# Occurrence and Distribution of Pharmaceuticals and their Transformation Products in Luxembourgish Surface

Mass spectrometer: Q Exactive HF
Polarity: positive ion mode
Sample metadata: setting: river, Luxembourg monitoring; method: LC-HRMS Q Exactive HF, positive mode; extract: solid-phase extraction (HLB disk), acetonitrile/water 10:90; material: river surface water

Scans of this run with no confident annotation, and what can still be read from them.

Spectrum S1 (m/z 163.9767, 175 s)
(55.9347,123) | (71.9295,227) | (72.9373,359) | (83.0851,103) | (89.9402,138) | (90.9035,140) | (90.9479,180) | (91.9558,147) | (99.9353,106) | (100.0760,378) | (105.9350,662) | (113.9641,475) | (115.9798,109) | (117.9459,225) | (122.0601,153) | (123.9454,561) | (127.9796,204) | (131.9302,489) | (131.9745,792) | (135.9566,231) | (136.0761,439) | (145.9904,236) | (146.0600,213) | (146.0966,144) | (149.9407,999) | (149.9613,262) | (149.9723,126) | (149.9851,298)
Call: Likely inorganic or metal-containing ion.

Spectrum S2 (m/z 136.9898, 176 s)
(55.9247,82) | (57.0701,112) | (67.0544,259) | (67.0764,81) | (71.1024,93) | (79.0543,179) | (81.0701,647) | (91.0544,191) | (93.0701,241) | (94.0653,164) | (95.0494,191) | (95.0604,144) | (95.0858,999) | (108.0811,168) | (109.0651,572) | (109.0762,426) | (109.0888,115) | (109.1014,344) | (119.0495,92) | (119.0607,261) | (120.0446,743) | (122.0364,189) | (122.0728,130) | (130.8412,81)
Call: No annotation.

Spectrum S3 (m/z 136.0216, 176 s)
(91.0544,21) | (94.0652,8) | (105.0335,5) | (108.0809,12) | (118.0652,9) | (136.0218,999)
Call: Ion formula probably C7H6NS+.

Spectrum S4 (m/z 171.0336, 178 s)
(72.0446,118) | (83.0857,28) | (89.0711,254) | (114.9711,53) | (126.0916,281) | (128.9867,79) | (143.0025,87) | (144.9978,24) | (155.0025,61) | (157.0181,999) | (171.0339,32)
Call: Reads as calcium adduct ion (CaC7H10NNa+).

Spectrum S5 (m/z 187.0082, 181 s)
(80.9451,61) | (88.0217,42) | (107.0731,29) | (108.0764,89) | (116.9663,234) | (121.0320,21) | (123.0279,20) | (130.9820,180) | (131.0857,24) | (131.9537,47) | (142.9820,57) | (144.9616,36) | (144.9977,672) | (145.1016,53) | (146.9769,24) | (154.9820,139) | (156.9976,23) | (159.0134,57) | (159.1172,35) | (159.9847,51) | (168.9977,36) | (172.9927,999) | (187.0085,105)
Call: Precursor loses CH4O to 154.9820, C2H2O to 144.9977.

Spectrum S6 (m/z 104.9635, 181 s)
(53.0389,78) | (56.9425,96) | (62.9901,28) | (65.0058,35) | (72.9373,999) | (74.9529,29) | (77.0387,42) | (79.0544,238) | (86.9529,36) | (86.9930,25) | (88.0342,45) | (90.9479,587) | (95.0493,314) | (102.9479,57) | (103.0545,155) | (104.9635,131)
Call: Reads as iron adduct ion (FeCH5O2+).

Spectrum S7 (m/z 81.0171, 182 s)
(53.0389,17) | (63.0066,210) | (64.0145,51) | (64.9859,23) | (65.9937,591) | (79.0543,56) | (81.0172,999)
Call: Precursor loses H2O to 63.0066.

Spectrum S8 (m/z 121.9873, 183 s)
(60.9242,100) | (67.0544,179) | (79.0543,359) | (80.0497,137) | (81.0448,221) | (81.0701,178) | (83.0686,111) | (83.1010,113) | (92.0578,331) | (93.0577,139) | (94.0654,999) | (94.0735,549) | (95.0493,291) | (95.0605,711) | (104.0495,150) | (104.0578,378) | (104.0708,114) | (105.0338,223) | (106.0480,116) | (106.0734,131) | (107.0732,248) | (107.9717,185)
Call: Unassigned.

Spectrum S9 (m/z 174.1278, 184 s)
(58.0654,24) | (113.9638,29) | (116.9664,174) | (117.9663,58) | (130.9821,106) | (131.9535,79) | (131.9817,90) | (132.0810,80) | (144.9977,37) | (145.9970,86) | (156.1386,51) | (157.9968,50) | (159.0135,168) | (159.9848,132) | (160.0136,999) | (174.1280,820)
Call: Ion formula probably C12H16N+. Another ion of the same compound would help confirm this. Much of the strong signal is not assigned to this ion.

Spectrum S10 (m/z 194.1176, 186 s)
(135.0443,19) | (136.0760,943) <C8H10NO+> | (138.1282,20) | (166.1231,30) | (176.0712,32) | (176.0823,62) | (176.1073,94) <C11H14NO+> | (177.0530,22) | (194.1181,999) <precursor>
Call: [M+H]+ of C11H15NO2; best candidate, uncertain: CC(=O)CC(C)Nc1ccc(O)cc1.
Ranked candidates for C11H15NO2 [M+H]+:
  CC(=O)CC(C)Nc1ccc(O)cc1, p=0.65
  4-(4-methoxyanilino)butan-2-one, COc1ccc(NCCC(C)=O)cc1, p=0.08
  something else, p=0.27

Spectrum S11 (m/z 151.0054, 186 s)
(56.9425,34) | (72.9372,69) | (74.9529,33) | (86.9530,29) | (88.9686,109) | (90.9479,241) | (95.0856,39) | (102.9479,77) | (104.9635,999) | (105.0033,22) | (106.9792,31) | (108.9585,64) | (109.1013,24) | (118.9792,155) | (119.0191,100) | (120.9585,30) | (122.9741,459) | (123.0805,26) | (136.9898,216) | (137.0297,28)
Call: Likely inorganic or metal-containing ion.

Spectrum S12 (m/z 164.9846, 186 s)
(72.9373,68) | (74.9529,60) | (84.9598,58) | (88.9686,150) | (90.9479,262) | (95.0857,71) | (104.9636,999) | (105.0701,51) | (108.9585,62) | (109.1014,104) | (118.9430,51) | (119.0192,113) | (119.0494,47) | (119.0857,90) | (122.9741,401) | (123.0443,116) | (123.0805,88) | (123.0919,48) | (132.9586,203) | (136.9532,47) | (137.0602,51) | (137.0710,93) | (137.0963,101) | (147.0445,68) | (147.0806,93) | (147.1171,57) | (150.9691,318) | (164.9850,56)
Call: Reads as iron adduct ion (FeC3H9O4+).

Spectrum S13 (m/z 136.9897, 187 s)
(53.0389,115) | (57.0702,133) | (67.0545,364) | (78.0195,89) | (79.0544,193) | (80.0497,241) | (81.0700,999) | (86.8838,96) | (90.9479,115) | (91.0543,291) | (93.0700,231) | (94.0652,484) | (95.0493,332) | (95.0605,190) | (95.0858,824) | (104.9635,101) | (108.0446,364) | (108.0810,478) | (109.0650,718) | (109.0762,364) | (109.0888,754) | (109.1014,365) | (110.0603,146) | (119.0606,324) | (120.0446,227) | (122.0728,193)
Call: Reads as iron adduct ion (FeC2H9O3+). A better scan would help confirm this.

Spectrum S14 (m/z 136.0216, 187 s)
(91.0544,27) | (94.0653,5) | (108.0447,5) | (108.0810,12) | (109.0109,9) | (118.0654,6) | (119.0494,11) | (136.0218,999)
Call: Ion formula probably C7H6NS+.

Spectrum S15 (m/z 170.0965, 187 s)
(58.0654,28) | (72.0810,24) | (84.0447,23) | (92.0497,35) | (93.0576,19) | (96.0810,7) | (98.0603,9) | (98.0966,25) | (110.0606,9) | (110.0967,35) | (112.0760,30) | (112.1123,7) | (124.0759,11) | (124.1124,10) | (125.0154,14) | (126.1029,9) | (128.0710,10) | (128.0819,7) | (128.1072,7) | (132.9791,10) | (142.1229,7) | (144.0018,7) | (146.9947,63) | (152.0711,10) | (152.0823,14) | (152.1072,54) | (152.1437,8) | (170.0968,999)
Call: Ion formula C12H12N+; adduct and structure open.
